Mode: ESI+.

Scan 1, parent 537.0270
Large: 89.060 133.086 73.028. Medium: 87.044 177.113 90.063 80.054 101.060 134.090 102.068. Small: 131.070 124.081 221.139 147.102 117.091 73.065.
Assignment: Fragments with one fitting formula: 101.060 C5H9O2+, 89.060 C4H9O2+, 87.044 C4H7O2+, 73.028 C3H5O2+. Commonly read as 89.060 (polyethylene glycol unit), though other structures fit. It comes off at 7.4 min.

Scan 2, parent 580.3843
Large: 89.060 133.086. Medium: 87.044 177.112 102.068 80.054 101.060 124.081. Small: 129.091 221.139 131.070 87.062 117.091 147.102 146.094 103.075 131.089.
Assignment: Fragments with one fitting formula: 101.060 C5H9O2+, 89.060 C4H9O2+, 87.044 C4H7O2+. Commonly read as 89.060 (polyethylene glycol unit), though other structures fit. Candidate ion formulas, none certain: C32H54NO8+ (score 0.32, explains 82%). It comes off at 7.4 min.

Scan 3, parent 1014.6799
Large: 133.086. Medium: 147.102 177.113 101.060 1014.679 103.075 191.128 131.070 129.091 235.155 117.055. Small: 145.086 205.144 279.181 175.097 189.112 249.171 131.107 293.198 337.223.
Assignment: Fragments with one fitting formula: 147.102 C7H15O3+, 131.070 C6H11O3+, 129.091 C7H13O2+, 117.055 C5H9O3+, 103.075 C5H11O2+, 101.060 C5H9O2+. It comes off at 7.4 min.

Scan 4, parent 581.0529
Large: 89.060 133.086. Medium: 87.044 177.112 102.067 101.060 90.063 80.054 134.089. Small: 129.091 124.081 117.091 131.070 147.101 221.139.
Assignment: Fragments with one fitting formula: 101.060 C5H9O2+, 89.060 C4H9O2+, 87.044 C4H7O2+. Commonly read as 89.060 (polyethylene glycol unit), though other structures fit. It comes off at 7.4 min.

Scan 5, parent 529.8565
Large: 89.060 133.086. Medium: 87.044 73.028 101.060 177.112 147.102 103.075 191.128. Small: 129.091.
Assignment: Fragments with one fitting formula: 147.102 C7H15O3+, 103.075 C5H11O2+, 101.060 C5H9O2+, 89.060 C4H9O2+, 87.044 C4H7O2+, 73.028 C3H5O2+. Commonly read as 89.060 (polyethylene glycol unit), though other structures fit. It comes off at 7.4 min.

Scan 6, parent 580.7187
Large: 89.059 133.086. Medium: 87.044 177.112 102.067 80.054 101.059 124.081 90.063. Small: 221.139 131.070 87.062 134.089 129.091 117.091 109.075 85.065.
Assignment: Fragments with one fitting formula: 89.059 C4H9O2+, 87.044 C4H7O2+. Commonly read as 89.059 (polyethylene glycol unit), though other structures fit. It comes off at 7.4 min.

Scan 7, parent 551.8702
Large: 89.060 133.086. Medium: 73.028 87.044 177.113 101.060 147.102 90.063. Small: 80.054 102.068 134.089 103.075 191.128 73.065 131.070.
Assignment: Fragments with one fitting formula: 147.102 C7H15O3+, 101.060 C5H9O2+, 89.060 C4H9O2+, 87.044 C4H7O2+, 73.028 C3H5O2+. Commonly read as 89.060 (polyethylene glycol unit), though other structures fit. It comes off at 7.4 min.

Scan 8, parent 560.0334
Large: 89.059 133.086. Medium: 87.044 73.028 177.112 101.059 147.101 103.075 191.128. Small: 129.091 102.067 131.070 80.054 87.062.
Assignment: Fragments with one fitting formula: 147.101 C7H15O3+, 89.059 C4H9O2+, 87.044 C4H7O2+, 73.028 C3H5O2+. Commonly read as 89.059 (polyethylene glycol unit), though other structures fit. It comes off at 7.4 min.

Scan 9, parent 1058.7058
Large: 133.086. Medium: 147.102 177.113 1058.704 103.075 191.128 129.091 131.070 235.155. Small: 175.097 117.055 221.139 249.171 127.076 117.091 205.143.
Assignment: Ion formula probably C49H104NO22+. It comes off at 7.4 min.
Fragment ions: 1058.704: C49H104NO22+ precursor; 235.155: C11H23O5+; 191.128: C9H19O4+; 177.113: C8H17O4+; 175.097: C8H15O4+; 147.102: C7H15O3+; 131.070: C6H11O3+; 129.091: C7H13O2+; 117.055: C5H9O3+; 103.075: C5H11O2+

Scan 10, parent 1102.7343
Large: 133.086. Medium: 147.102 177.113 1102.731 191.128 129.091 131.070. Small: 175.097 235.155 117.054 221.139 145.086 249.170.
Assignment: Fragments with one fitting formula: 147.102 C7H15O3+, 131.070 C6H11O3+, 129.091 C7H13O2+. It comes off at 7.5 min.

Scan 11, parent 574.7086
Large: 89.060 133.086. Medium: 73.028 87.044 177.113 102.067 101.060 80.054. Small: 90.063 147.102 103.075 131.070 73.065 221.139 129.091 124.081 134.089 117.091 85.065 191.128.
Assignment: Fragments with one fitting formula: 101.060 C5H9O2+, 89.060 C4H9O2+, 87.044 C4H7O2+, 73.028 C3H5O2+. Commonly read as 89.060 (polyethylene glycol unit), though other structures fit. It comes off at 7.5 min.

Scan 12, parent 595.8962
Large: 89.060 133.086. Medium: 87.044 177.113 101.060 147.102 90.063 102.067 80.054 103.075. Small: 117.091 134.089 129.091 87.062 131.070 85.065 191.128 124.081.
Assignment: Fragments with one fitting formula: 147.102 C7H15O3+, 103.075 C5H11O2+, 101.060 C5H9O2+, 89.060 C4H9O2+, 87.044 C4H7O2+. Commonly read as 89.060 (polyethylene glycol unit), though other structures fit. It comes off at 7.5 min.

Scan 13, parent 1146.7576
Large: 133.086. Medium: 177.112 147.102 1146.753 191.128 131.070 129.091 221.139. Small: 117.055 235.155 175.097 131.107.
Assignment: Fragments with one fitting formula: 147.102 C7H15O3+, 131.070 C6H11O3+, 129.091 C7H13O2+. It comes off at 7.5 min.

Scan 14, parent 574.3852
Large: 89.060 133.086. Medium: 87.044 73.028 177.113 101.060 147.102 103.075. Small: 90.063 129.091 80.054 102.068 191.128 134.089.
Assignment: Fragments with one fitting formula: 147.102 C7H15O3+, 103.075 C5H11O2+, 101.060 C5H9O2+, 89.060 C4H9O2+, 87.044 C4H7O2+, 73.028 C3H5O2+. Commonly read as 89.060 (polyethylene glycol unit), though other structures fit. Candidate ion formulas, none certain: C28H58NNaO7P+ (score 0.28, explains 90%); C30H57NO7P+ (score 0.09, explains 90%). It comes off at 7.5 min.

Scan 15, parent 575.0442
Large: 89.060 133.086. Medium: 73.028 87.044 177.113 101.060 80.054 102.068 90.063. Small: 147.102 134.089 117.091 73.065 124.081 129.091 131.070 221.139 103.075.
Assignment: Candidate ion formulas, none certain: C21H20O17P+ (score 0.77, explains 83%); C23H20KO15+ (score 0.22, explains 83%). Top candidate: [M+H]+ of C21H19O17P. Under C21H20O17P+: fragments: 101.060 C5H9O2+, 89.060 C4H9O2+, 87.044 C4H7O2+, 73.028 C3H5O2+. It comes off at 7.5 min.

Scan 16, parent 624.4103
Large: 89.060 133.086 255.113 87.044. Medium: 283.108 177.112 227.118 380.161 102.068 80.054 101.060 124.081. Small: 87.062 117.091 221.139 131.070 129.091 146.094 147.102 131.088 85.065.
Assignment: Fragments with one fitting formula: 101.060 C5H9O2+, 89.060 C4H9O2+, 87.044 C4H7O2+. Commonly read as 89.060 (polyethylene glycol unit), though other structures fit. It comes off at 7.5 min.

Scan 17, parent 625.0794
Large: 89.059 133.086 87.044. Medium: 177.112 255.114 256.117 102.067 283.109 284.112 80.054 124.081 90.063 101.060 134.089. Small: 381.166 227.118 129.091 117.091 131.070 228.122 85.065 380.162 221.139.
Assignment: Fragments with one fitting formula: 101.060 C5H9O2+, 89.059 C4H9O2+, 87.044 C4H7O2+. Commonly read as 89.059 (polyethylene glycol unit), though other structures fit. Candidate ion formulas, none certain: C24H21N2O18+ (score 0.11, explains 82%). It comes off at 7.5 min.

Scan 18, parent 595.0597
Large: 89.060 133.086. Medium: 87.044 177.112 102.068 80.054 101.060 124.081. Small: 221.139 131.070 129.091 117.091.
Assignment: Fragments with one fitting formula: 101.060 C5H9O2+, 89.060 C4H9O2+, 87.044 C4H7O2+. Commonly read as 89.060 (polyethylene glycol unit), though other structures fit. It comes off at 7.5 min.

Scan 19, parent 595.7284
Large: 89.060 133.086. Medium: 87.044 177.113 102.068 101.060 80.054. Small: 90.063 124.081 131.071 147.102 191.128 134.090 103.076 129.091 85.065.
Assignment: Fragments with one fitting formula: 101.060 C5H9O2+, 89.060 C4H9O2+, 87.044 C4H7O2+. Commonly read as 89.060 (polyethylene glycol unit), though other structures fit. It comes off at 7.5 min.

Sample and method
Source: Escherichia coli
MS platform: Orbitrap ID-X
Study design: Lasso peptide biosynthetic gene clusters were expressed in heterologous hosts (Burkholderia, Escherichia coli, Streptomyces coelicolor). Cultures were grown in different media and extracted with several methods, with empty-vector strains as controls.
Sample: method: Orbitrap ID-X LC-MS/MS; extract: XAD resin
Data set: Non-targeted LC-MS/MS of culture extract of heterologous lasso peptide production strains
